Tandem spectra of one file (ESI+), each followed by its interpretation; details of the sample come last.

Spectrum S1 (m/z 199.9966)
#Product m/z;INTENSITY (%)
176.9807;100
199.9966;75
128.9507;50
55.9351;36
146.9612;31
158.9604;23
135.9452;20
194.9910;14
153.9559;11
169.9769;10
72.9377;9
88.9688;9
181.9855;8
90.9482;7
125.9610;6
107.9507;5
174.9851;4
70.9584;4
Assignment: Reads as inorganic or metal-containing ion. (p = 0.80). Retention 5.3 min.

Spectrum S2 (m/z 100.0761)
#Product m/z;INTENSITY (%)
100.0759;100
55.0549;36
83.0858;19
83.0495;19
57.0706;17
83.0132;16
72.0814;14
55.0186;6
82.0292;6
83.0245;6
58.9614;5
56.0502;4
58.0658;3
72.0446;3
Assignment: Losses from the precursor: NH3 to 83.0495, CO to 72.0814, HNCO to 57.0706, CH3NO to 55.0549. Assigned ions: 83.0495 C5H7O+, 57.0706 C4H9+, 55.0549 C4H7+. Ion C5H10NO+, likely [M+H]+ of C5H9NO; structure open. (p = 0.72). Retention 5.3 min.

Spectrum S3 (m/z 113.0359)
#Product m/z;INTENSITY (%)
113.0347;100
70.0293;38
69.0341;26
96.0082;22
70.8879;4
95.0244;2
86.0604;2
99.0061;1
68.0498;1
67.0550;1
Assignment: Losses from the precursor: HNCO to 70.0293. Fragments: 96.0082 C4H2NO2+, 95.0244 C4H3N2O+, 70.0293 C3H4NO+. [M+H]+ of C4H4N2O2; best candidate, uncertain: Uracil, O=c1cc[nH]c(=O)[nH]1. (p = 0.52). Retention 5.3 min.
Possible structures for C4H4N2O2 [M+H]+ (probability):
- 0.52 Uracil, O=c1cc[nH]c(=O)[nH]1
- 0.48 none of these

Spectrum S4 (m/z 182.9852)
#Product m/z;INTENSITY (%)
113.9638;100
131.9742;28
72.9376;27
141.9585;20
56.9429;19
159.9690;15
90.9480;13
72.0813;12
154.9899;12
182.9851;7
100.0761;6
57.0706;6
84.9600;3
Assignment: Reads as inorganic or metal-containing ion. (p = 0.80). Retention 5.3 min.

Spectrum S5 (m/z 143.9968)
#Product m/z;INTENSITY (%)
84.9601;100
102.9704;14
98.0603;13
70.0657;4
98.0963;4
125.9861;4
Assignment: Reads as inorganic or metal-containing ion. A better scan would help confirm this. (p = 0.66). Retention 5.3 min.

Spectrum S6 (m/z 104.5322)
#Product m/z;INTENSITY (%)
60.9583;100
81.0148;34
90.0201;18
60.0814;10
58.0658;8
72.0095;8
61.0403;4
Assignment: No confident formula. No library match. Retention 5.3 min.

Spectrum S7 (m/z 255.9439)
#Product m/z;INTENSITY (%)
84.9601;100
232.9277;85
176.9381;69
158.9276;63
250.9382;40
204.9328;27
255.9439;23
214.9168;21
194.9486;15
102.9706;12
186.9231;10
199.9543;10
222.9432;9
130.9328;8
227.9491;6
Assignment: Reads as inorganic or metal-containing ion. (p = 0.80). Retention 5.3 min.

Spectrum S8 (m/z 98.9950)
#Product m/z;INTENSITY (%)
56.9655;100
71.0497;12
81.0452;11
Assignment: Reads as inorganic or metal-containing ion. A better scan would help confirm this. (p = 0.73). Retention 5.3 min.

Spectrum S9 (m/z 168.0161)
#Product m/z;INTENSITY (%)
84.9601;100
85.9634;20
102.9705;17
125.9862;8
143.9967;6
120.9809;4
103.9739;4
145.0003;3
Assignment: Reads as inorganic or metal-containing ion. (p = 0.80). Retention 5.3 min.

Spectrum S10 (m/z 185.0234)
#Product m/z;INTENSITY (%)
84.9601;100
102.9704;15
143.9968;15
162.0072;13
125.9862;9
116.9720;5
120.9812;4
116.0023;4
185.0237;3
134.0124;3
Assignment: Likely calcium adduct ion: CaC5H9N2O3+. (p = 0.93). Retention 5.4 min.

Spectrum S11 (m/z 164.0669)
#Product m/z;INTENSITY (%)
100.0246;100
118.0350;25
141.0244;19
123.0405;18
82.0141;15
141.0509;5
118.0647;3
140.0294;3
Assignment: Likely magnesium adduct ion: MgC6H10N3O+. (p = 0.56). Retention 5.4 min.

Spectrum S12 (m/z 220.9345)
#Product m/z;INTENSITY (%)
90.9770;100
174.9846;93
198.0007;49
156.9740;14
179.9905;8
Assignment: Reads as inorganic or metal-containing ion. (p = 0.80). Retention 5.4 min.

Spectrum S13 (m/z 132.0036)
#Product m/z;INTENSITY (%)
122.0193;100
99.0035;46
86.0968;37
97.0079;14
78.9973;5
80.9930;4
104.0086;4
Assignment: Likely magnesium adduct ion: MgC4H5O2Na+. (p = 0.94). Retention 5.4 min.

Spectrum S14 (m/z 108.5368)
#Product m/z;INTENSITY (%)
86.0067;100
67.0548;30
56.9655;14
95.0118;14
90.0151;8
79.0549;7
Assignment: No confident formula. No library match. Retention 5.4 min.

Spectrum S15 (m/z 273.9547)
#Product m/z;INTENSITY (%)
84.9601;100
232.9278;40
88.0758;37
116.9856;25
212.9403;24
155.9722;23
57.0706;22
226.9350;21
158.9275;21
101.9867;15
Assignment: Reads as inorganic or metal-containing ion. A better scan would help confirm this. (p = 0.78). Retention 5.4 min.

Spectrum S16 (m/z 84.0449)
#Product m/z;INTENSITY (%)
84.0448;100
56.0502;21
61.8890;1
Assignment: Losses from the precursor: CO to 56.0502. Ion C4H6NO+, likely [M+H]+ of C4H5NO; structure open. A better scan would help confirm this. (p = 0.75). Retention 5.4 min.

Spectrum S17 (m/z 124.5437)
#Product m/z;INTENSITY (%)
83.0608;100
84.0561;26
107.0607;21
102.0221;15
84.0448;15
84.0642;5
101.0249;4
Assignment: No confident formula. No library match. Retention 5.4 min.

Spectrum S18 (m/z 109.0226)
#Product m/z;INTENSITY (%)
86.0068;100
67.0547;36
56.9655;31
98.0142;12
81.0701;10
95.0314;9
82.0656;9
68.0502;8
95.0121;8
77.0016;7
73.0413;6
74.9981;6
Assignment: No confident formula. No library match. Retention 5.5 min.

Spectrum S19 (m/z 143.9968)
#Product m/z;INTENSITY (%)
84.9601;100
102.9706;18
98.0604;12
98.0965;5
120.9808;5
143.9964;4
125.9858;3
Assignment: Reads as inorganic or metal-containing ion. (p = 0.80). Retention 5.5 min.

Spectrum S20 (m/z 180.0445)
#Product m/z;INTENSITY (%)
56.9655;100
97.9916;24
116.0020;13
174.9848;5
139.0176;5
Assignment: Likely calcium adduct ion: CaC6H10N3O+. (p = 0.59). Retention 5.5 min.

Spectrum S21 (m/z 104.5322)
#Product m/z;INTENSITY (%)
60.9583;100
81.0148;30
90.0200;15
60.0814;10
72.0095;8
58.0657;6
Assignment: No confident formula. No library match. Retention 5.5 min.

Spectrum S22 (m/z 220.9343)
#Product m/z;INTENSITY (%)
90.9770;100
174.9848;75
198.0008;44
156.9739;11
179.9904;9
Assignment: Reads as inorganic or metal-containing ion. (p = 0.80). Retention 5.5 min.

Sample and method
Instrument: Q Exactive Plus
Sample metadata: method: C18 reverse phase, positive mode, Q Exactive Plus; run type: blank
Project: Universtiy of Oklahoma USA soils 2019
